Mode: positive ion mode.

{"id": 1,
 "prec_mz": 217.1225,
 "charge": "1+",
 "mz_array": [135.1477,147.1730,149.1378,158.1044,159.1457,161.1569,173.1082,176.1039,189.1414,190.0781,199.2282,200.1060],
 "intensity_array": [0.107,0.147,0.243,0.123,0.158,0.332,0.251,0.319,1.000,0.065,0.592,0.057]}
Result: Composition C14H17O2+; not identified further. This scan alone may not settle the call. Much of the strong signal is not assigned to this ion. It comes off at 8.6 min.

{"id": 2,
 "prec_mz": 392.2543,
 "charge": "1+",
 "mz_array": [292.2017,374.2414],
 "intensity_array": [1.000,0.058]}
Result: C21H34N3O4+; most likely C21H33N3O4 as [M+H]+. No structure assigned. Confidence 0.86. It comes off at 6.5 min.
Peak assignments: 292.2017 C16H26N3O2+ (loss of C5H8O2); 374.2414 C21H32N3O3+ (loss of H2O)

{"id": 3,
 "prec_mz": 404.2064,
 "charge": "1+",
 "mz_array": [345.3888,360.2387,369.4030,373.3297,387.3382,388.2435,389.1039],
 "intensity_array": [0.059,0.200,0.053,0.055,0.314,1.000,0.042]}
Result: Tentative composition C22H30NO6+. This scan alone may not settle the call. Much of the strong signal is not assigned to this ion. It comes off at 7.5 min.

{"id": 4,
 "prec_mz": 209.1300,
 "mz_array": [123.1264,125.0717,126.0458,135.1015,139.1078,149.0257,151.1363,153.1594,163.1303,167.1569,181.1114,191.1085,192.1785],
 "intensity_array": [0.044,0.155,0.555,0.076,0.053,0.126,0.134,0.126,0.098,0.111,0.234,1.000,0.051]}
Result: Composition C11H17N2O2+; not identified further. This scan alone may not settle the call. Much of the strong signal is not assigned to this ion. It comes off at 7.9 min.

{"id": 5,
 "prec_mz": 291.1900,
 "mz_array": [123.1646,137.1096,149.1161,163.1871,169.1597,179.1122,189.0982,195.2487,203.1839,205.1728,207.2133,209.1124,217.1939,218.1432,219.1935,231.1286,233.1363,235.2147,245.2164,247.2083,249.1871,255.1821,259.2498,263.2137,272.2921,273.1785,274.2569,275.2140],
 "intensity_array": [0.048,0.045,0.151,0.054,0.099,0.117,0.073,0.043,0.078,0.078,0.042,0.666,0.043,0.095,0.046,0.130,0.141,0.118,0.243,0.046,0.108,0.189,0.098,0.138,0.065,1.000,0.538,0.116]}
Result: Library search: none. No formula scored well. Precursor loses H2O to 273.1785. By mass alone: 149.1161 C7H17O3+. It comes off at 7.7 min.

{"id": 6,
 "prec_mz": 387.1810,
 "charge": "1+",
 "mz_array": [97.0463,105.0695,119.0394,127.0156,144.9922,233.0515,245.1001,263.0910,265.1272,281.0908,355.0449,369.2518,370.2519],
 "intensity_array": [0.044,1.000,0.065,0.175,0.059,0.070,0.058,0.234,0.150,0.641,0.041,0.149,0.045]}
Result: C22H27O6+; most likely C22H26O6 as [M+H]+. No structure assigned. This scan alone may not settle the call. Confidence 0.78. It comes off at 6.3 min.
Candidates for C22H26O6 [M+H]+, with the chance of each: Cc1ccc(C2OC3COC(c4ccc(C)cc4)OC3C(C(O)CO)O2)cc1, p=33%; other, p=67%
Peak assignments: 105.0695 C8H9+; 245.1001 C11H17O6+ (loss of C11H10); 263.0910 C14H15O5+ (loss of C8H12O)

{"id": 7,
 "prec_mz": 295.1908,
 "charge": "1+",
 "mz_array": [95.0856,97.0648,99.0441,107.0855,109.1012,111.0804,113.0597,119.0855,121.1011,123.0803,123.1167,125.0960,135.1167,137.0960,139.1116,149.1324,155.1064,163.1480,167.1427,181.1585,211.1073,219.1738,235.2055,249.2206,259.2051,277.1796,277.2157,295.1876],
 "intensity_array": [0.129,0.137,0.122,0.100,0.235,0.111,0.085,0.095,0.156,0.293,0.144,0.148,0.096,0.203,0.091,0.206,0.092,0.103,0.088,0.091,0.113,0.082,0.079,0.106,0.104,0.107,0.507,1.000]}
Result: Composition C17H27O4+; not identified further. Confidence 0.98. It comes off at 6.8 min.
Peak assignments: 95.0856 C7H11+; 97.0648 C6H9O+ (loss of C11H18O3); 99.0441 C5H7O2+ (loss of C12H20O2); 107.0855 C8H11+ (loss of C9H16O4); 109.1012 C8H13+ (loss of C9H14O4); 111.0804 C7H11O+ (loss of C10H16O3); 113.0597 C6H9O2+ (loss of C11H18O2); 119.0855 C9H11+ (loss of C8H16O4); 121.1011 C9H13+ (loss of C8H14O4); 123.0803 C8H11O+ (loss of C9H16O3); 123.1167 C9H15+ (loss of C8H12O4); 125.0960 C8H13O+ (loss of C9H14O3); 135.1167 C10H15+ (loss of C7H12O4); 137.0960 C9H13O+ (loss of C8H14O3); 139.1116 C9H15O+ (loss of C8H12O3); 149.1324 C11H17+ (loss of C6H10O4); 155.1064 C9H15O2+ (loss of C8H12O2); 163.1480 C12H19+ (loss of C5H8O4); 167.1427 C11H19O+ (loss of C6H8O3); 181.1585 C12H21O+ (loss of C5H6O3); 219.1738 C15H23O+ (loss of C2H4O3); 277.1796 C17H25O3+ (loss of H2O); 295.1876 precursor

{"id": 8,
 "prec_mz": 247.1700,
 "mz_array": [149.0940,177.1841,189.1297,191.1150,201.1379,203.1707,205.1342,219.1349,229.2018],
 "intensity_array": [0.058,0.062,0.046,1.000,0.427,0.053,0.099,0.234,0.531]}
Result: Composition C16H23O2+; not identified further. This scan alone may not settle the call. Much of the strong signal is not assigned to this ion. It comes off at 8.6 min.

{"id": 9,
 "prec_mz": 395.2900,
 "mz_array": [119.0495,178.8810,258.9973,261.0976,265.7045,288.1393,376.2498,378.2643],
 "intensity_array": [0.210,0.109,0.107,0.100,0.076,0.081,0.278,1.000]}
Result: Composition C22H39N2O4+; not identified further. This scan alone may not settle the call. Confidence 0.93. It comes off at 8.1 min.
Peak assignments: 119.0495 C8H7O+; 378.2643 C22H36NO4+ (loss of NH3)

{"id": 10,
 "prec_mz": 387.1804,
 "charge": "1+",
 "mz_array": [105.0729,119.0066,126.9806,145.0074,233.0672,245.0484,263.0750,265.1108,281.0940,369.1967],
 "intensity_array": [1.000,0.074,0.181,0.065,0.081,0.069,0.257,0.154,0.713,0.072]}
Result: Tentative composition C22H27O6+. This ion alone may not settle the call. Much of the strong signal is not assigned to this ion. It comes off at 7.3 min.

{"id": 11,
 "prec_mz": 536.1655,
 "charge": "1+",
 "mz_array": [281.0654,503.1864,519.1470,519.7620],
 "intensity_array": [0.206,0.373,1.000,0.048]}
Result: Likely siloxane background ion. This scan alone may not settle the call. Confidence 0.93. It comes off at 8.3 min.

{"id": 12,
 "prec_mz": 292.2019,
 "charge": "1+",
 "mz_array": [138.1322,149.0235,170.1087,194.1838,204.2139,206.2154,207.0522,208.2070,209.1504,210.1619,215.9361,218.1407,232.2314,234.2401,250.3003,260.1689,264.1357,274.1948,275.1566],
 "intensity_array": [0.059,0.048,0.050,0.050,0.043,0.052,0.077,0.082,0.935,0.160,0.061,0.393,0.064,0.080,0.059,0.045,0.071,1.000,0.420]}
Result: C16H26N3O2+; most likely C16H25N3O2 as [M+H]+. No structure assigned. Class: Organonitrogen compounds. This scan alone may not settle the call. Confidence 0.91. It comes off at 7.5 min.
Peak assignments: 208.2070 C14H26N+ (loss of C2N2O2)

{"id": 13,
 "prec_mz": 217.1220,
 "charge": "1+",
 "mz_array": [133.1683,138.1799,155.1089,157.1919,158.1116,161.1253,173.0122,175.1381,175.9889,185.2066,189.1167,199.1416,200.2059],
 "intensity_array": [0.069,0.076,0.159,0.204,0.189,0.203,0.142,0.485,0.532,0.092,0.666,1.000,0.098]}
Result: Composition C14H17O2+; not identified further. This scan alone may not settle the call. Much of the strong signal is not assigned to this ion. It comes off at 7.5 min.

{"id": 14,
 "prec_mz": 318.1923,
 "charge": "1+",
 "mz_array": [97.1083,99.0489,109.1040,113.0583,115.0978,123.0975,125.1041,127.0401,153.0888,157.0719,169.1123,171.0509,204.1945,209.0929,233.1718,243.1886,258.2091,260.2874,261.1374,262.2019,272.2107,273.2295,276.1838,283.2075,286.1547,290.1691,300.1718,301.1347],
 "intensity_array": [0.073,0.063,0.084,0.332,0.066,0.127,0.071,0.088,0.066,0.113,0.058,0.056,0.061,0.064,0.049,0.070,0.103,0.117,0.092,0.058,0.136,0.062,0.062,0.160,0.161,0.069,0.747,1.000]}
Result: Tentative composition C15H28NO6+. This scan alone may not settle the call. It comes off at 6.7 min.

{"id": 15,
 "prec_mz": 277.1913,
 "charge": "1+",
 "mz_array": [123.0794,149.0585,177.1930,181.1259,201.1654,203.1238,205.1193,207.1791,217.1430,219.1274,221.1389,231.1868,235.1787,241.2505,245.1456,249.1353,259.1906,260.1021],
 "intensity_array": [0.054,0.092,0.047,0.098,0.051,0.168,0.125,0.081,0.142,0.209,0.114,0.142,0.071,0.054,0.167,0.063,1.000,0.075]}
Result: Tentative composition C16H25N2O2+. This scan alone may not settle the call. Much of the strong signal is not assigned to this ion. It comes off at 6.2 min.

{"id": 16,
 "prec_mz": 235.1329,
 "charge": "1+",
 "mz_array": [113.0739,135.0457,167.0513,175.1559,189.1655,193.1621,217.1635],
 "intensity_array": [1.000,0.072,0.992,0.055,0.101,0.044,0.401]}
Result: Composition C14H19O3+; not identified further. This scan alone may not settle the call. Much of the strong signal is not assigned to this ion. It comes off at 6.9 min.

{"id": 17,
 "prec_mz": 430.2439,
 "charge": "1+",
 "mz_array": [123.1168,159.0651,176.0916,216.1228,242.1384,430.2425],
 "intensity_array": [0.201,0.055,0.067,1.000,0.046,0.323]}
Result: Tentatively COC(=O)CCC(=O)OCCN1C(C)(C)CC(OC(=O)CCC(=O)OC)CC1(C)C (C21H35NO8, [M+H]+). Class: Carboxylic acids and derivatives. Confidence 0.69. It comes off at 8.5 min.
Candidates for C21H35NO8 [M+H]+, with the chance of each: COC(=O)CCC(=O)OCCN1C(C)(C)CC(OC(=O)CCC(=O)OC)CC1(C)C, p=69%; CC1(C)CC(OC(=O)CCCC(=O)O)CC(C)(C)N1CCOC(=O)CCCC(=O)O (in silico), p=3%; other, p=28%
Peak assignments: 123.1168 C9H15+; 159.0651 C7H11O4+; 176.0916 C7H14NO4+; 216.1228 C10H18NO4+; 242.1384 C12H20NO4+ (loss of C9H16O4); 430.2425 precursor

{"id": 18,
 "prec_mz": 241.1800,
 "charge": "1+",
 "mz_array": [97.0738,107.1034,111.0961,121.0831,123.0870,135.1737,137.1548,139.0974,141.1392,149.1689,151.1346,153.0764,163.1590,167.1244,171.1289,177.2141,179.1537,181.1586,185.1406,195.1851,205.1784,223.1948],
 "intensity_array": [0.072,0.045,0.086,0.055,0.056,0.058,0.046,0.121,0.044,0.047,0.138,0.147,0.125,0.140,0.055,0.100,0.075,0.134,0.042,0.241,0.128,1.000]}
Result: Composition C14H25O3+; not identified further. This scan alone may not settle the call. Much of the strong signal is not assigned to this ion. It comes off at 8.6 min.

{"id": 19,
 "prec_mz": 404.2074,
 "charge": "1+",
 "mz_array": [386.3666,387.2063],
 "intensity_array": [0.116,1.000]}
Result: Composition C22H30NO6+; not identified further. This scan alone may not settle the call. Confidence 0.92. It comes off at 6.4 min.

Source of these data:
Organism: Homo sapiens
Mass spectrometer: LTQ Orbitrap Velos
Preparation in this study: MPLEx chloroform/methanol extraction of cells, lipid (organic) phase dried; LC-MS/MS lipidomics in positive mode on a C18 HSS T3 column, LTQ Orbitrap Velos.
Material: primary lung fibroblasts
Time: 12 h
Treatment: icMERS-CoV infection
Method: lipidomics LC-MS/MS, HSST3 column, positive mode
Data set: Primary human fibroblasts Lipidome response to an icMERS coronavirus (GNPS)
